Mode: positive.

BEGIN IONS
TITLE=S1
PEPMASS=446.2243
72.0803 44 C4H10N+
127.0859 19 C6H11N2O+
152.0701 16 C8H10NO2+
169.0970 55 C8H13N2O2+
186.1236 82 C8H16N3O2+
187.1264 13
197.0909 33 C9H13N2O3+
214.1181 100 C9H16N3O3+
233.1135 22
268.1653 18 C13H22N3O3+
END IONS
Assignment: C18H32N5O8+; most likely C18H31N5O8 as [M+H]+. No structure assigned. A better scan would help confirm this. Eluted at 36 s.

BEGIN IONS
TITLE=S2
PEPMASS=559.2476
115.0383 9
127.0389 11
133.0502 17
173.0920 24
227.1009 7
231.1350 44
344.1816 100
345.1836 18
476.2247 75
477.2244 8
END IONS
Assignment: Small ions: 173.0920 C7H13N2O3+, 133.0502 C6H5N4+, 127.0389 C6H7O3+, 115.0383 C5H7O3+. Eluted at 24 s.

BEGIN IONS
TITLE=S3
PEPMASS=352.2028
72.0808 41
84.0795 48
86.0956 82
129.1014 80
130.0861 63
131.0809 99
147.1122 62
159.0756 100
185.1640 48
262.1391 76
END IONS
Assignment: Small ions: 147.1122 C6H15N2O2+, 131.0809 C5H11N2O2+, 130.0861 C6H12NO2+, 86.0956 C5H12N+, 72.0808 C4H10N+. Commonly read as 86.0956 (leucine or isoleucine immonium), though other structures fit. Eluted at 36 s.

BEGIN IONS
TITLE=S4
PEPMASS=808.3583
173.0916 67 C7H13N2O3+
302.1349 91
333.1798 30
373.1729 25
445.1920 45
462.2201 40
516.2295 100 C21H34N5O10+
605.2789 68
606.2786 25 C21H44N5O15+
790.3468 40 C32H52N7O16+
END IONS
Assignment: [M+H]+ of C32H53N7O17; a weak lead is CC(=O)NC1C(O)OC(CO)C(O)C1OC(C)C(=O)NC(C)C(=O)NC(CCC(=O)NC(CCCC(N)C(=O)O)C(=O)NC(C)C(=O)NC(C)C(=O)O)C(=O)O or something close to it. Class: Polypeptides. Eluted at 28 s.
Candidates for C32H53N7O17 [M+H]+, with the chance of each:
CC(=O)NC1C(O)OC(CO)C(O)C1OC(C)C(=O)NC(C)C(=O)NC(CCC(=O)NC(CCCC(N)C(=O)O)C(=O)NC(C)C(=O)NC(C)C(=O)O)C(=O)O, p=63%
none of these, p=37%

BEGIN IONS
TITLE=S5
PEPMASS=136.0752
77.0377 62 C6H5+
91.0534 75 C7H7+
93.0693 17 C7H9+
95.0483 27 C6H7O+
102.0458 8
103.0533 100
104.0567 6
105.0442 24
107.0488 7
121.0640 51
END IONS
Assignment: Composition C8H10NO+; not identified further. May be an in-source fragment. Eluted at 20 s.

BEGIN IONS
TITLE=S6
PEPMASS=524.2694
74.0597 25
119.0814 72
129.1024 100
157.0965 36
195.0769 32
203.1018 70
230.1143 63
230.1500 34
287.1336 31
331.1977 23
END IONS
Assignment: Small ions: 157.0965 C7H13N2O2+, 129.1024 C6H13N2O+, 119.0814 C4H11N2O2+, 74.0597 C3H8NO+. Eluted at 32 s.

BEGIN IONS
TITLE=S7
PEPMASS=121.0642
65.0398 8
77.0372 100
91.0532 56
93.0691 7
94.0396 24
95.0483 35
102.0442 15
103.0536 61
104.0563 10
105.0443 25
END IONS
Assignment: Composition C8H9O+; not identified further. May be an in-source fragment. Eluted at 21 s.

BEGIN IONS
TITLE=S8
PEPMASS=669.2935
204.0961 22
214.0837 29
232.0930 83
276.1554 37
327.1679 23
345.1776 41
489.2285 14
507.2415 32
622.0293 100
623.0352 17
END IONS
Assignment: Mass differences fit C6H12O6 to 489.2285. Eluted at 27 s.

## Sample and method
Organism: Acinonyx jubatus
Mass spectrometer: maXis
Run details: material: feces; health: healthy
Dataset: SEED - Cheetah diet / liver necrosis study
Tags: cheetah, liver, diet, food, fecal
